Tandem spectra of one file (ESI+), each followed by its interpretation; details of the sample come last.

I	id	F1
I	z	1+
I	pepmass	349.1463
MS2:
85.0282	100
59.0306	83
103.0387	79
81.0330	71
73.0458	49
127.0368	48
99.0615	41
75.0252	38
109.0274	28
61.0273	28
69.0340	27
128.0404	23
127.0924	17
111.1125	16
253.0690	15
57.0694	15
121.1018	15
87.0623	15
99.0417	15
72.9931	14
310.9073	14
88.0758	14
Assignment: Tentative composition C15H25O9+. RT 11.4 min.

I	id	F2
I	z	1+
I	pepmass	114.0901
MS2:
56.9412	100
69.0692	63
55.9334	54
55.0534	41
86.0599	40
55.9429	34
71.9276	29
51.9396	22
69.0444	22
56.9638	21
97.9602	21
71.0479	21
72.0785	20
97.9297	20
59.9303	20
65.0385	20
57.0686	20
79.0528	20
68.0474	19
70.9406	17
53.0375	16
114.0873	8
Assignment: C6H12NO+; most likely C6H11NO as [M+H]+. No structure assigned. Some main peaks are unassigned, so the spectrum may be mixed. RT 11.1 min.

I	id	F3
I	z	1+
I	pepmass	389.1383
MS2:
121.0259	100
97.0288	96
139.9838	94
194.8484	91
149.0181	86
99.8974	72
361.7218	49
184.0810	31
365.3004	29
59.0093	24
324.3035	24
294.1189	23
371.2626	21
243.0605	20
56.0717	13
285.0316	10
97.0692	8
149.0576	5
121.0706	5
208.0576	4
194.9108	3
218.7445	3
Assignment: Tentative composition C15H26NaO10+. This scan alone may not settle the call. Some main peaks are unassigned, so the spectrum may be mixed. RT 11.4 min.

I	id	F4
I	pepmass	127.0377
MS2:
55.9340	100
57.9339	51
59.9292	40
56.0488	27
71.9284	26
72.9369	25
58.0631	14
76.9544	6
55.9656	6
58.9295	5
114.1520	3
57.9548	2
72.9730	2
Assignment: Reads as inorganic or metal-containing ion. RT 11.1 min.

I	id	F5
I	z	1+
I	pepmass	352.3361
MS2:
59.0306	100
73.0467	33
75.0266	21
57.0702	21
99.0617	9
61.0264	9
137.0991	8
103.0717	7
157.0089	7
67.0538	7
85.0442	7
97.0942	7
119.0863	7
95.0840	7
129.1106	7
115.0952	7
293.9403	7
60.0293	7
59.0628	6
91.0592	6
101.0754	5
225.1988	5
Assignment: Fragments with one fitting formula: 95.0840 C7H11+, 67.0538 C5H7+, 57.0702 C4H9+. RT 11.4 min.

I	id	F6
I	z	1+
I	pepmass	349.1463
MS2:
127.0376	100 <C6H7O3+>
59.0307	73
103.0376	49 <C4H7O3+>
85.0280	45 <C4H5O2+>
73.0461	22
75.0240	20
99.0623	18
81.0330	17 <C5H5O+>
109.0267	17 <C6H5O2+>
87.0613	17
77.0398	13
69.0342	9
141.1066	8
298.8194	8
119.0486	8 <C8H7O+>
270.8291	8
105.0736	8
99.0439	8 <C5H7O2+>
165.0485	8
207.0764	8
97.0991	8
96.9937	8
Assignment: Tentative composition C15H25O9+. RT 11.5 min.

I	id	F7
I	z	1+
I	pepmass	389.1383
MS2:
389.1378	100 <precursor>
149.0223	20 <C8H5O3+>
329.1205	14 <C15H21O8+>
185.0409	12 <C6H10NaO5+>
327.1369	8 <C14H24NaO7+>
350.8028	7
55.0397	7
360.7260	6
257.8946	6
343.1281	5
206.7711	3
327.9755	3
267.0818	3 <C11H16NaO6+>
250.9460	2
371.7591	2
270.1277	1
177.0553	1
309.9899	1
185.0777	1 <C7H14NaO4+>
55.0697	1
Assignment: Tentative composition C15H26NaO10+. This scan alone may not settle the call. RT 11.3 min.

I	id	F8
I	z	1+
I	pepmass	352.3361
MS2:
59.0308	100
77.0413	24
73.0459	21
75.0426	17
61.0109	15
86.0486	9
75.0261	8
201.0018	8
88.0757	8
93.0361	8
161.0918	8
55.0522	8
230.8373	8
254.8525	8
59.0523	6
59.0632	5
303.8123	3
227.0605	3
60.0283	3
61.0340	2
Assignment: Fragments with one fitting formula: 88.0757 C4H10NO+, 75.0426 C3H7O2+. RT 11.2 min.

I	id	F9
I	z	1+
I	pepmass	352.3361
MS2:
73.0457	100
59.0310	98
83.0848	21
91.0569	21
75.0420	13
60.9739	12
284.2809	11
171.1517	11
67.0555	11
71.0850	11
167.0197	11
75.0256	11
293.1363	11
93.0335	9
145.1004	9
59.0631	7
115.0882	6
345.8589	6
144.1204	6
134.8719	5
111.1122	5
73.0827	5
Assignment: Fragments with one fitting formula: 145.1004 C11H13+, 93.0335 C6H5O+, 83.0848 C6H11+, 71.0850 C5H11+. RT 11.5 min.

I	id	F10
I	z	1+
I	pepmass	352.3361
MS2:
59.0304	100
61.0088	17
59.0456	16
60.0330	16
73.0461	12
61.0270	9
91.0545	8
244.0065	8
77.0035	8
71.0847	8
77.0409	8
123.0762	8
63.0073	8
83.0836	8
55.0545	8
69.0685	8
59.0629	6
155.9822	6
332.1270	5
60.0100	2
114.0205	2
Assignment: Fragments with one fitting formula: 91.0545 C7H7+, 71.0847 C5H11+, 69.0685 C5H9+, 61.0270 C2H5O2+, 55.0545 C4H7+. RT 11.5 min.

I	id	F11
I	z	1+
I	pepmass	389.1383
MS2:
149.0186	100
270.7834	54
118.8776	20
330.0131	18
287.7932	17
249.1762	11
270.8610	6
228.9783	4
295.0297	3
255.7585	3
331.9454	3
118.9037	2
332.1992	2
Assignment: Tentative composition C15H26NaO10+. This scan alone may not settle the call. Some main peaks are unassigned, so the spectrum may be mixed. RT 11.5 min.

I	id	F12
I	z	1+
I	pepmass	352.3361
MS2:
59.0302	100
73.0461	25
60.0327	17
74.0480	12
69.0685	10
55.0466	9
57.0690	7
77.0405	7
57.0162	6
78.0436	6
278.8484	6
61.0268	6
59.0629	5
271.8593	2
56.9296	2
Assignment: Fragments with one fitting formula: 69.0685 C5H9+, 61.0268 C2H5O2+, 57.0690 C4H9+. RT 11.6 min.

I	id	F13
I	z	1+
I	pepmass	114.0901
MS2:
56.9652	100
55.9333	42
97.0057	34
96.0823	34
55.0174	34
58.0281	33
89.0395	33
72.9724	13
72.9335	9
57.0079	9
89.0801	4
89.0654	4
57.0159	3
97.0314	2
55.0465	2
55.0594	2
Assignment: Tentative composition C6H12NO+. Some main peaks are unassigned, so the spectrum may be mixed. RT 11.2 min.

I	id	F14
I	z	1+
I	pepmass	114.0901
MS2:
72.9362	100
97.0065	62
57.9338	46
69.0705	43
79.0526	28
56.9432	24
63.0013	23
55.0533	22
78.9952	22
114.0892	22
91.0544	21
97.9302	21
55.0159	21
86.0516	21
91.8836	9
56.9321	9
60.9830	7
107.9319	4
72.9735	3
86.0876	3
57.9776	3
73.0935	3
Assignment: Tentative composition C6H12NO+. Some main peaks are unassigned, so the spectrum may be mixed. RT 11.2 min.

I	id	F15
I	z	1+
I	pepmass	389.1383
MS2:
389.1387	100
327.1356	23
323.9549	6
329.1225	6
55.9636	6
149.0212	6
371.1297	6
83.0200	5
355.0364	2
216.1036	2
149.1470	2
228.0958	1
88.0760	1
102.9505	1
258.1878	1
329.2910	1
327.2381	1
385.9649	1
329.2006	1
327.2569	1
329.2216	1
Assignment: Tentative composition C15H26NaO10+. This scan alone may not settle the call. RT 11.5 min.

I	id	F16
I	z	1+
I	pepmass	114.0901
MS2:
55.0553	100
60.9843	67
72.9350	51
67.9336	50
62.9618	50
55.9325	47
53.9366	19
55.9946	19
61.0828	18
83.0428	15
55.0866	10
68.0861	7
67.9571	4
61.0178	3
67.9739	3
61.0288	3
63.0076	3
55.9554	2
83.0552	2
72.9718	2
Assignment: Tentative composition C6H12NO+. Some main peaks are unassigned, so the spectrum may be mixed. RT 11.3 min.

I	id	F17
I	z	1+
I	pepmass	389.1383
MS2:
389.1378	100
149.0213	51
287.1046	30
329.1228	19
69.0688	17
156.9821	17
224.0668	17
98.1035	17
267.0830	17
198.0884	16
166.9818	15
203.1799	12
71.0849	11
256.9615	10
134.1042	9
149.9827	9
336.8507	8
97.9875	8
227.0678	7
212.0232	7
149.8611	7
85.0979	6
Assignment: Fragments with one fitting formula: 71.0849 C5H11+, 69.0688 C5H9+. RT 11.2 min.

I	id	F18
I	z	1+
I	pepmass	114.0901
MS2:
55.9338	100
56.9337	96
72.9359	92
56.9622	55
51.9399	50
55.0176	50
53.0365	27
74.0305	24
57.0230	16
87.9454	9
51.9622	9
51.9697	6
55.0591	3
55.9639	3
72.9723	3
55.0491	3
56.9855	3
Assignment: Reads as inorganic or metal-containing ion. RT 11.1 min.

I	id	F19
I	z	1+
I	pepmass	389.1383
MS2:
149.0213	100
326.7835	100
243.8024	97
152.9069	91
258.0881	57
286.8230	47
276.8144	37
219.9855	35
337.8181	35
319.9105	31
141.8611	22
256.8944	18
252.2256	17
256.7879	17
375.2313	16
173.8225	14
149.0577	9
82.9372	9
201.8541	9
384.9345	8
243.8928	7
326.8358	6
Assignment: Tentative composition C15H26NaO10+. This scan alone may not settle the call. Some main peaks are unassigned, so the spectrum may be mixed. RT 11.3 min.

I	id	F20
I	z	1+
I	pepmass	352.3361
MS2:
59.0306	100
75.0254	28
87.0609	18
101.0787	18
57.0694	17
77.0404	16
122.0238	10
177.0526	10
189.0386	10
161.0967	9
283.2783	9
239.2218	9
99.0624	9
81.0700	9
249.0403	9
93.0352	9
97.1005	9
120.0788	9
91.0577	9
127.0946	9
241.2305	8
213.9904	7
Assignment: Fragments with one fitting formula: 97.1005 C7H13+, 81.0700 C6H9+, 57.0694 C4H9+. RT 11.3 min.

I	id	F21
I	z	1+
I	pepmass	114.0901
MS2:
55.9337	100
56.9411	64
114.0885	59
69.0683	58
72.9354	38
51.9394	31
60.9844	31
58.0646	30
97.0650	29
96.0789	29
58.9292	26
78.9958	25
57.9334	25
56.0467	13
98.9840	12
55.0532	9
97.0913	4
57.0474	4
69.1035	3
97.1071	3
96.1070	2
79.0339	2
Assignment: Losses from the precursor: H2O to 96.0789, CH3NO to 69.0683. Fragments with one fitting formula: 97.0650 C6H9O+, 69.0683 C5H9+, 58.0646 C3H8N+, 55.0532 C4H7+. RT 11.3 min.

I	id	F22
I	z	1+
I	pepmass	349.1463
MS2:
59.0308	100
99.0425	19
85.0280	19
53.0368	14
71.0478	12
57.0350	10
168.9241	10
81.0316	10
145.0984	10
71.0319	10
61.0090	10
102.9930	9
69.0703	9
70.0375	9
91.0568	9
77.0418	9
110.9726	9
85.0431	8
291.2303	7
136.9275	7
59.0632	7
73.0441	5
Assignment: Tentative composition C15H25O9+. This scan alone may not settle the call. Some main peaks are unassigned, so the spectrum may be mixed. RT 11.4 min.

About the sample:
Source: Brachypodium distachyon
Mass spectrometer: 6520 Quadrupole Time-of-Flight LC/MS
Material: plant growth solution
Strain: Bd21 and SBW25
Dataset: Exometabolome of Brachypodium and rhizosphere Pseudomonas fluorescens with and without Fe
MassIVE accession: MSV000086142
